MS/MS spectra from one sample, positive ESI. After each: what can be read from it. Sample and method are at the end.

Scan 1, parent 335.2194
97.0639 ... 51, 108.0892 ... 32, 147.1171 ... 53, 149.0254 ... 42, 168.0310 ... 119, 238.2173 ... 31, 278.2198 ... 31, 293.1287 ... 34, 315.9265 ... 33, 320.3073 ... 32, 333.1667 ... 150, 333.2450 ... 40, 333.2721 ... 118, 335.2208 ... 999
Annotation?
Ion formula probably C18H32NaO4+. Another ion of the same compound would help confirm this. Elutes at 9.3 min.

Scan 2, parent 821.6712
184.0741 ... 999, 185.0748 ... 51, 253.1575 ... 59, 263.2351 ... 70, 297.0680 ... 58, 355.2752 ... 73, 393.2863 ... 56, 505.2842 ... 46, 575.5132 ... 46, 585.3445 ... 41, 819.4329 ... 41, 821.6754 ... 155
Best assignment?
Ion formula probably C45H94N2O8P+. Estimated probability 0.81. Elutes at 8.9 min.
Peak formulas, by exact mass: 821.6754 = precursor; 263.2351 = C13H31N2O3+; 184.0741 = C5H15NO4P+

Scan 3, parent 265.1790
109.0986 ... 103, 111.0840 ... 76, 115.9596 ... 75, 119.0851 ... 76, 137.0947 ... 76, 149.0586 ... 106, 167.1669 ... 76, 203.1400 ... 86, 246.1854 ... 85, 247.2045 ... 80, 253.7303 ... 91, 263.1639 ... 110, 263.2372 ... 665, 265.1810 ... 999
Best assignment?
Ion formula probably C16H25O3+. A better scan would help confirm this. Elutes at 6.7 min.

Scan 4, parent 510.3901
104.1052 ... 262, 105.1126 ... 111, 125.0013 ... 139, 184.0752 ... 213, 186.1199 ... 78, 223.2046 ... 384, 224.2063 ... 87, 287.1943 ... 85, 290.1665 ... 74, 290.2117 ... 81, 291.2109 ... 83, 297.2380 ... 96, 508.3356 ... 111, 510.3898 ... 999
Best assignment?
Ion formula C26H57NO6P+; adduct and structure open. Elutes at 8.5 min.

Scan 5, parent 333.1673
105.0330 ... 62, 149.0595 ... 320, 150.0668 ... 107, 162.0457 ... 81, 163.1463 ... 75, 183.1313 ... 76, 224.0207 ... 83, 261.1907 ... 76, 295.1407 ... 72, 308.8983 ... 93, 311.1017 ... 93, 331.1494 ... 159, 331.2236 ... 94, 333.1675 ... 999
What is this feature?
Ion formula probably C17H26NaO5+. Elutes at 6.2 min.

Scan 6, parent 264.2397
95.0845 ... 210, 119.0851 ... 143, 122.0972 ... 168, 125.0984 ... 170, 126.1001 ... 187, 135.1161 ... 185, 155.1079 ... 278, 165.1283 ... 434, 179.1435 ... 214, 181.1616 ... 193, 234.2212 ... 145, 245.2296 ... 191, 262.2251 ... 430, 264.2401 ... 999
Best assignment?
Ion formula probably C18H31O+. What was isolated is the M+1 isotope of that ion. Elutes at 9.2 min.

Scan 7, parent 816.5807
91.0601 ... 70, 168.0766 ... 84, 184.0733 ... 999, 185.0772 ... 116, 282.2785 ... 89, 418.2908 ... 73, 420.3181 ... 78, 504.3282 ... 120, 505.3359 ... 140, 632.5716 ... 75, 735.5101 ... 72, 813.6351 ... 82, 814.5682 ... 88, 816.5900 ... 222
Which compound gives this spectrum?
Ion formula probably C46H84NNaO7P+. Another ion of the same compound would help confirm this. Estimated probability 0.72. Elutes at 9.4 min.
Peak formulas, by exact mass: 816.5900 = precursor; 282.2785 = C18H36NO+

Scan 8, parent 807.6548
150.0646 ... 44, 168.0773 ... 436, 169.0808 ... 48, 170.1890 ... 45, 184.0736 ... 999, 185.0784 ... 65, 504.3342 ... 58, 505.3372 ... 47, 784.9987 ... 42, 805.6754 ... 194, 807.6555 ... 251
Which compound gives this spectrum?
Ion formula C44H92N2O8P+; adduct and structure open. Class: Glycerophospholipids. A better scan would help confirm this. Estimated probability 0.90. Elutes at 9.4 min.
Peak formulas, by exact mass: 807.6555 = precursor; 184.0736 = C5H15NO4P+

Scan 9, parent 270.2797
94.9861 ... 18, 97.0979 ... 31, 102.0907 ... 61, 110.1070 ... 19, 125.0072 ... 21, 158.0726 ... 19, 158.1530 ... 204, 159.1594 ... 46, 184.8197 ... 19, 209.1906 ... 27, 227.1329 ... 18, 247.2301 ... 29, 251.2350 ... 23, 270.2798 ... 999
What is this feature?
Likely formula C17H35NO ([M+H]+, ion C17H36NO+). Estimated probability 0.87. Elutes at 8.4 min.
Peak formulas, by exact mass: 270.2798 = precursor; 158.1530 = C9H20NO+ (loss of C8H16); 102.0907 = C5H12NO+ (loss of C12H24)
Candidates for C17H35NO [M+H]+, with the chance of each: N-octylnonanamide, CCCCCCCCNC(=O)CCCCCCCC 0.26; N-dodecylpentanamide, CCCCCCCCCCCCNC(=O)CCCC 0.12; 7-methyl-N-octyloctanamide, CCCCCCCCNC(=O)CCCCCC(C)C 0.03; none of these 0.59

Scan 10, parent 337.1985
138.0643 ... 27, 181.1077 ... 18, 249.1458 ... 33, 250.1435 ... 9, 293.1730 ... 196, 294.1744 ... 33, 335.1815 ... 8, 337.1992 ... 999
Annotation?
[M+H]+ of C15H24N6O3, probably C1CN(c2nc(N3CCOCC3)nc(N3CCOCC3)n2)CCO1. Class: Triazines. Estimated probability 0.74. Elutes at 4.4 min.
Peak formulas, by exact mass: 337.1992 = precursor; 293.1730 = C13H21N6O2+ (loss of C2H4O); 249.1458 = C11H17N6O+ (loss of C4H8O2); 181.1077 = C8H13N4O+ (loss of C7H12N2O2)
Candidates for C15H24N6O3 [M+H]+, with the chance of each: C1CN(c2nc(N3CCOCC3)nc(N3CCOCC3)n2)CCO1 0.74; 4-(3,5-dimorpholin-4-yl-1,2,4-triazin-6-yl)morpholine, C1CN(c2nnc(N3CCOCC3)c(N3CCOCC3)n2)CCO1 0.04; none of these 0.22

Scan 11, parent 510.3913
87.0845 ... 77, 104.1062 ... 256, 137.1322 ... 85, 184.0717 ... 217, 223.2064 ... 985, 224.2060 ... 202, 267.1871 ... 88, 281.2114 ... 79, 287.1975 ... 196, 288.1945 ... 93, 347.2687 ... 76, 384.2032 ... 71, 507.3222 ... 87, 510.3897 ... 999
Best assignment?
Likely formula C26H56NO6P ([M+H]+, ion C26H57NO6P+). Class: Glycerophospholipids. Estimated probability 0.82. Elutes at 8.4 min.
Peak formulas, by exact mass: 510.3897 = precursor; 223.2064 = C15H27O+; 137.1322 = C10H17+; 104.1062 = C5H14NO+

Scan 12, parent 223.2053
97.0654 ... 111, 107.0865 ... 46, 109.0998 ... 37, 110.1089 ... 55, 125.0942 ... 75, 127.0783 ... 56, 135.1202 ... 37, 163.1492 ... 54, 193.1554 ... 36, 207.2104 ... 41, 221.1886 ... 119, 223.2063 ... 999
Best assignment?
Ion formula C15H27O+; adduct and structure open. Elutes at 9.2 min.

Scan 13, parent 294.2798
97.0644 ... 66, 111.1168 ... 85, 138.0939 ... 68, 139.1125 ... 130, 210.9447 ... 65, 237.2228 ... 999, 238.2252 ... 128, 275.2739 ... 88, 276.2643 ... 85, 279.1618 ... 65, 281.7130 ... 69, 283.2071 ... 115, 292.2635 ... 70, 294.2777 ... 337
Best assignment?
Ion formula probably C19H36NO+. Estimated probability 0.60. Elutes at 9.0 min.
Peak formulas, by exact mass: 294.2777 = precursor; 237.2228 = C16H29O+ (loss of C3H7N); 139.1125 = C9H15O+ (loss of C10H21N); 111.1168 = C8H15+ (loss of C11H21NO); 97.0644 = C6H9O+ (loss of C13H27N)

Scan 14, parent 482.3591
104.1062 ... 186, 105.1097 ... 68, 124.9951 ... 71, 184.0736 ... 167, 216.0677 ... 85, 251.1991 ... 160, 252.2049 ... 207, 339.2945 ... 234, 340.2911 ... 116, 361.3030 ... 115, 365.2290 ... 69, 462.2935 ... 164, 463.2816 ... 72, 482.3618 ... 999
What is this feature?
Ion formula C24H53NO6P+; adduct and structure open. A better scan would help confirm this. Elutes at 7.7 min.

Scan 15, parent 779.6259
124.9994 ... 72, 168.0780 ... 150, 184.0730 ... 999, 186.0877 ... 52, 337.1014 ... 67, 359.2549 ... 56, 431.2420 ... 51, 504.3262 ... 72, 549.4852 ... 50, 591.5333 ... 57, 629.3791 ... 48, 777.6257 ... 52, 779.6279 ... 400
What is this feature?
Ion formula probably C42H88N2O8P+. Class: Glycerophospholipids. Estimated probability 0.82. Elutes at 9.3 min.
Peak formulas, by exact mass: 779.6279 = precursor; 359.2549 = C18H35N2O5+; 184.0730 = C5H15NO4P+; 168.0780 = C5H15NO3P+

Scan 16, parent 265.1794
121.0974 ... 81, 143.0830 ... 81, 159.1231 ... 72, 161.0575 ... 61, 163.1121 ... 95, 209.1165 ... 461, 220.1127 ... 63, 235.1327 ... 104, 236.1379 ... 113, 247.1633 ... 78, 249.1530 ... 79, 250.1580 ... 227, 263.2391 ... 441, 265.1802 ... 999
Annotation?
Ion formula probably C16H25O3+. Elutes at 6.2 min.

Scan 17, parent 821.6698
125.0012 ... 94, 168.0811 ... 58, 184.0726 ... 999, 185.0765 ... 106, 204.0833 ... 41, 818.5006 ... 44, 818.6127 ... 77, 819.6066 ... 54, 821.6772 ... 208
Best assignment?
Ion formula probably C45H94N2O8P+. Estimated probability 0.62. Elutes at 9.4 min.
Peak formulas, by exact mass: 821.6772 = precursor; 184.0726 = C5H15NO4P+; 168.0811 = C12H10N+; 125.0012 = C2H6O4P+

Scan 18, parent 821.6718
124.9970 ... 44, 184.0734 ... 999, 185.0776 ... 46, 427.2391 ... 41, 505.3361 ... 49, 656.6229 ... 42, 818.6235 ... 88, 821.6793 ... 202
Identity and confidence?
Ion formula probably C45H94N2O8P+. Estimated probability 0.62. Elutes at 9.4 min.
Peak formulas, by exact mass: 821.6793 = precursor; 184.0734 = C5H15NO4P+

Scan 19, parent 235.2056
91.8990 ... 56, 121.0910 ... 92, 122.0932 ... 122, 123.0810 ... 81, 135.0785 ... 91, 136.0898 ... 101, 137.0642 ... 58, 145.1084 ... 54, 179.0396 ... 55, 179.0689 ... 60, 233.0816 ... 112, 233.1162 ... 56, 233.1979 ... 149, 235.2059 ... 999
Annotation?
Ion formula probably C16H27O+. A better scan would help confirm this. Elutes at 5.7 min.

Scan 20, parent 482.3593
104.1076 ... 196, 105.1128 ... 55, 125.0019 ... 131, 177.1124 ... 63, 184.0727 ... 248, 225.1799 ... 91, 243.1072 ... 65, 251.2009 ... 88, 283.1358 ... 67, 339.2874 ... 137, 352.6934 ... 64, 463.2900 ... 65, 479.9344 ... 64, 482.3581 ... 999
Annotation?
Ion formula C24H53NO6P+; adduct and structure open. A better scan would help confirm this. Elutes at 7.8 min.

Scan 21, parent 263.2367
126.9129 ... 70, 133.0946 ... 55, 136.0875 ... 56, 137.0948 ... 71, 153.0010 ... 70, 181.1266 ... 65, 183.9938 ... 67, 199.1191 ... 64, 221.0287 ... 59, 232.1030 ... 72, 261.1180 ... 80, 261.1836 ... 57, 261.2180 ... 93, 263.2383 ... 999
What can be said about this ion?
Ion formula probably C18H31O+. A better scan would help confirm this. Elutes at 6.6 min.

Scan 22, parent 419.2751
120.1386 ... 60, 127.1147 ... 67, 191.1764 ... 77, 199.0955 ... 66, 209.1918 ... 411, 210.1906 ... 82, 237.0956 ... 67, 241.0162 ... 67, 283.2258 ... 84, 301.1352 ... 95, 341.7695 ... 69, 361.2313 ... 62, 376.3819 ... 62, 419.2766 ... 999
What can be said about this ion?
Candidate ion formulas, none certain: C20H39N2O7+ 0.11. Elutes at 8.0 min.

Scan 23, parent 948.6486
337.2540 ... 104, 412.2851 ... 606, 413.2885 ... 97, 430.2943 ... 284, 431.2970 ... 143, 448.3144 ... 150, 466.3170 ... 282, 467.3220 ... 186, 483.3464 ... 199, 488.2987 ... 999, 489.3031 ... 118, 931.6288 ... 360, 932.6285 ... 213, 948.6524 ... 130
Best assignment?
Tentatively glycocholic acid, CC(CCC(=O)NCC(=O)O)C1CCC2C3C(O)CC4CC(O)CCC4(C)C3CC(O)C12C or a related isomer (C26H43NO6, [2M+NH4]+). Class: Steroids and steroid derivatives. Another ion of the same compound would help confirm this. Estimated probability 0.55. Elutes at 5.7 min.
Peak formulas, by exact mass: 948.6524 = precursor; 932.6285 = C51H86N3O12+ (loss of CH4); 931.6288 = C52H87N2O12+ (loss of NH3); 467.3220 = C23H47O9+; 431.2970 = C30H39O2+; 412.2851 = C26H38NO3+; 337.2540 = C24H33O+

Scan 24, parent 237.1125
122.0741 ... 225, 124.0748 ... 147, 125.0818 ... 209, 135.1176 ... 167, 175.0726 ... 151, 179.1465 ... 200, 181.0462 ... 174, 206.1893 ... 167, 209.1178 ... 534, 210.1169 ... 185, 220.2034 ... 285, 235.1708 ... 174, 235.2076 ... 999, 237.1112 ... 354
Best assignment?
Ion formula probably C13H17O4+. Much of the strong signal is not assigned to this ion. Elutes at 6.3 min.

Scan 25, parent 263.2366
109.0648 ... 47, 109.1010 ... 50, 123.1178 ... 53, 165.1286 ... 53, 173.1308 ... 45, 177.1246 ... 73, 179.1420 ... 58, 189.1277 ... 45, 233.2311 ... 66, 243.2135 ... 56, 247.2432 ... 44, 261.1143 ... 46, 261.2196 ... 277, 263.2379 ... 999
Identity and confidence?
Ion formula C18H31O+; adduct and structure open. Elutes at 9.2 min.

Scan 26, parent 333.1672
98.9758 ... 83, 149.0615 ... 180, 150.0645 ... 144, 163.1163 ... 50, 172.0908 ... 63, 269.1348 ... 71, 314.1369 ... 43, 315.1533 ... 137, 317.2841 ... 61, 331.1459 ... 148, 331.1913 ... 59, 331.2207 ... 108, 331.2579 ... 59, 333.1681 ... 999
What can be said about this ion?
Ion formula probably C17H26NaO5+. Another ion of the same compound would help confirm this. Elutes at 6.2 min.

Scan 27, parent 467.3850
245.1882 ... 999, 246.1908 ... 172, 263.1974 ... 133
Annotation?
Ion formula probably C30H52NaO2+. Estimated probability 0.85. Elutes at 8.4 min.
Peak formulas, by exact mass: 263.1974 = C15H28NaO2+; 245.1882 = C15H26NaO+

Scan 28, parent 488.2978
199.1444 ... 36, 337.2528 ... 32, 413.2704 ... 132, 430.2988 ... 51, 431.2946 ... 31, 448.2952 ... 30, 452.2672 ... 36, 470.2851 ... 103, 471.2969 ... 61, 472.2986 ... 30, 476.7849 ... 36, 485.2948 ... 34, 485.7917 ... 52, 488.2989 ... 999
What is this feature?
Tentatively glycocholic acid, CC(CCC(=O)NCC(=O)O)C1CCC2C3C(O)CC4CC(O)CCC4(C)C3CC(O)C12C or a related isomer (C26H43NO6, [M+Na]+). Elutes at 5.7 min.

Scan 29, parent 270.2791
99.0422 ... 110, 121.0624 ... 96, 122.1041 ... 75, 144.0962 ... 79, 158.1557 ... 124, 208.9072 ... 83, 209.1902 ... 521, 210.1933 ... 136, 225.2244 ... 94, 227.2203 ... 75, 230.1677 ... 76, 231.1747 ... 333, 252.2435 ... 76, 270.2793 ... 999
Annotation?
Ion formula probably C17H36NO+. Much of the strong signal is not assigned to this ion. Elutes at 8.2 min.

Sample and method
Source: Tunicata
Instrument: Bruker Maxis qTOF
Preparation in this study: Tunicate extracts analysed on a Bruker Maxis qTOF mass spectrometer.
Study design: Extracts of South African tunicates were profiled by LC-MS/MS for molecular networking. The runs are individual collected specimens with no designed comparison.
Method: Bruker Maxis qTOF
Setting: South Africa marine collection
Material: tunicate extract
Project: South African Tunicate Collection
